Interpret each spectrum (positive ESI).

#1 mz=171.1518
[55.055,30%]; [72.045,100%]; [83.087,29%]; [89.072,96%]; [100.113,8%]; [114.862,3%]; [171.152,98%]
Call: Small ions: 83.087 C6H11+, 72.045 C3H6NO+, 55.055 C4H7+. Formula: undetermined. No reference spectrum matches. tR 6.3 min.

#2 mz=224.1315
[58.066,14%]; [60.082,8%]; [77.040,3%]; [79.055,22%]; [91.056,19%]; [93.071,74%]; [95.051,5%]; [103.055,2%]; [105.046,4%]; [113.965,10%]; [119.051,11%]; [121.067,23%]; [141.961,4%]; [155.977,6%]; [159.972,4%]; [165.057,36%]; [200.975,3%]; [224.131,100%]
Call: Neutral losses: C3H9N to 165.057. Small ions: 60.082 C3H10N+, 58.066 C3H8N+. Formula: undetermined. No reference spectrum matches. tR 6.3 min.

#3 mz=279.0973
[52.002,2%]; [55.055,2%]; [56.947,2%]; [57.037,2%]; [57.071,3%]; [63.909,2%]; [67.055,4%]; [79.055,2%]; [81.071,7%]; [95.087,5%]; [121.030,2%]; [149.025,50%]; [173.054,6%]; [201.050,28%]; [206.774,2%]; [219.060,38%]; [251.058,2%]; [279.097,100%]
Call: Neutral losses: C6H6 to 201.050. Small ions: 95.087 C7H11+, 81.071 C6H9+, 67.055 C5H7+, 57.071 C4H9+. Formula: undetermined. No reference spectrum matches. tR 6.2 min.

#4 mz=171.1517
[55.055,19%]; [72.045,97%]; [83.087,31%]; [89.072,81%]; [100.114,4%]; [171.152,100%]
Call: Small ions: 89.072 C3H9N2O+, 72.045 C3H6NO+, 55.055 C4H7+. Formula: undetermined. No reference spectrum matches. tR 6.2 min.

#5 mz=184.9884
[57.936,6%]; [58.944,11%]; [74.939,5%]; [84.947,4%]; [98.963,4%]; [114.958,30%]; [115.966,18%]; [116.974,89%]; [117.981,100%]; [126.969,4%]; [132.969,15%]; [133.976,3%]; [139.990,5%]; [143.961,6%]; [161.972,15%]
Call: Reads as inorganic or metal-containing ion. (p = 0.80). tR 6.2 min.

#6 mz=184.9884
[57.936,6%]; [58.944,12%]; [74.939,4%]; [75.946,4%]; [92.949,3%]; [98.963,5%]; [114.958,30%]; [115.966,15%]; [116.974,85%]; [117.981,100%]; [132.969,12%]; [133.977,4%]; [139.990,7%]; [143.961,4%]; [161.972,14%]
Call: Reads as inorganic or metal-containing ion. (p = 0.80). tR 6.3 min.

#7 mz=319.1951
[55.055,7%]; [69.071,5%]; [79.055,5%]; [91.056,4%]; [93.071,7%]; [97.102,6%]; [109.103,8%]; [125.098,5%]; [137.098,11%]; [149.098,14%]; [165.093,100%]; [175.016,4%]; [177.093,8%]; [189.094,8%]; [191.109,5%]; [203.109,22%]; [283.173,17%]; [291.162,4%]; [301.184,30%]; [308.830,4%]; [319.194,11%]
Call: Neutral losses: H2O to 301.184, 2 H2O to 283.173. Small ions: 97.102 C7H13+, 79.055 C6H7+, 55.055 C4H7+. Formula candidates: C16H31O4S+ (score 0.26, explains 60%). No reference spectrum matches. tR 6.2 min.

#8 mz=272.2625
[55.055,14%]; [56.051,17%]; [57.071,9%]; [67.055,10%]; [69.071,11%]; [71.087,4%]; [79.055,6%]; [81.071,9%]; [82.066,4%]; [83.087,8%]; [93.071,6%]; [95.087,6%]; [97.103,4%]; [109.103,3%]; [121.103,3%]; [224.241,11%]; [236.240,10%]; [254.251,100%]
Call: Neutral losses: H2O to 254.251, 2 H2O to 236.240. Small ions: 69.071 C5H9+, 67.055 C5H7+, 57.071 C4H9+, 56.051 C3H6N+, 55.055 C4H7+. Formula: undetermined. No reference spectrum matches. tR 6.3 min.

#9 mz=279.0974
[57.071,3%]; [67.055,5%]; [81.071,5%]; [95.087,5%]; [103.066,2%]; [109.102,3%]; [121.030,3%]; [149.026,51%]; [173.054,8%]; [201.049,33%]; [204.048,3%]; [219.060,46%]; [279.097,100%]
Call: Best ion formula, uncertain: C13H15N2O5+. The call may need more than this one scan. tR 6.3 min.

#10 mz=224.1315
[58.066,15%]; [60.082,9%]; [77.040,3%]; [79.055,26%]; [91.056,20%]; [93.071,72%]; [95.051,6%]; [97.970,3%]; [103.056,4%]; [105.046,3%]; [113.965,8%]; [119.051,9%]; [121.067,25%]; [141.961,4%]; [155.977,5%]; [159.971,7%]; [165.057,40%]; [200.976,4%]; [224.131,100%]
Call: Neutral losses: C3H9N to 165.057. Small ions: 60.082 C3H10N+, 58.066 C3H8N+. Formula: undetermined. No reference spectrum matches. tR 6.2 min.

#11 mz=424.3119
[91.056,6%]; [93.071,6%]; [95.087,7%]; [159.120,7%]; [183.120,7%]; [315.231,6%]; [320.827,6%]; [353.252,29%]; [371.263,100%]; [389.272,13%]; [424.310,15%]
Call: Neutral losses: H2O + NH3 to 389.272. Small ions: 95.087 C7H11+, 93.071 C7H9+. Formula: undetermined. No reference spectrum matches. tR 6.2 min.

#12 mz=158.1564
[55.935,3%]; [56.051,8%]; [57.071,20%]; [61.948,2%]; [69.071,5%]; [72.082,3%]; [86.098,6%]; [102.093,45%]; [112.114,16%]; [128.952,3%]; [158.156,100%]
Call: Neutral losses: C2H6O to 112.114, C4H8 to 102.093. Small ions: 86.098 C5H12N+, 72.082 C4H10N+, 69.071 C5H9+, 57.071 C4H9+, 56.051 C3H6N+. Formula: undetermined. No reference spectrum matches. tR 6.3 min.

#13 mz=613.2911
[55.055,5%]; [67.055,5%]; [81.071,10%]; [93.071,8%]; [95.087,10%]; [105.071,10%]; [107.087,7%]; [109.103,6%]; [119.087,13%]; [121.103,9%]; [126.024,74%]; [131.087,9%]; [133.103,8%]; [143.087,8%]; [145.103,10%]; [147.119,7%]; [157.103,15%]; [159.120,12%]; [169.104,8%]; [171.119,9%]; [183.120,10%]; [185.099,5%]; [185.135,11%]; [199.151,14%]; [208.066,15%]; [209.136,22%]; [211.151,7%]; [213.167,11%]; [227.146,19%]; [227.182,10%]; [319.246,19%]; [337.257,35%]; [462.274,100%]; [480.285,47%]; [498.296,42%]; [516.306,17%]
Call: Small ions: 81.071 C6H9+, 67.055 C5H7+, 55.055 C4H7+. Formula: undetermined. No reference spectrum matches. tR 6.2 min.

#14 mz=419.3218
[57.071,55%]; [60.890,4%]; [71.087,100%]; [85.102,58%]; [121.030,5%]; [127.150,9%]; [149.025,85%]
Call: Small ions: 85.102 C6H13+, 71.087 C5H11+, 57.071 C4H9+. Formula: undetermined. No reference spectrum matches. tR 6.2 min.

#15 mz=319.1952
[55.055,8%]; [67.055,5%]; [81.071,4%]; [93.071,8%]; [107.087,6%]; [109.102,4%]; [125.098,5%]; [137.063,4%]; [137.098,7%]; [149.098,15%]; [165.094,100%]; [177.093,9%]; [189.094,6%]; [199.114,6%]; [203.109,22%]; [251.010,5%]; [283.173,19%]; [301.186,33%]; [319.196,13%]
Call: Neutral losses: H2O to 301.186, 2 H2O to 283.173. Small ions: 93.071 C7H9+, 67.055 C5H7+, 55.055 C4H7+. Formula candidates: C16H31O4S+ (score 0.22, explains 80%). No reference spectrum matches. tR 6.3 min.

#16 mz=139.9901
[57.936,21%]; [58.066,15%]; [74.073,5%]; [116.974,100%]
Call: Reads as inorganic or metal-containing ion. (p = 0.80). tR 6.3 min.

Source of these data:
Source: Mus musculus
Acquired on: Q Exactive
Dataset: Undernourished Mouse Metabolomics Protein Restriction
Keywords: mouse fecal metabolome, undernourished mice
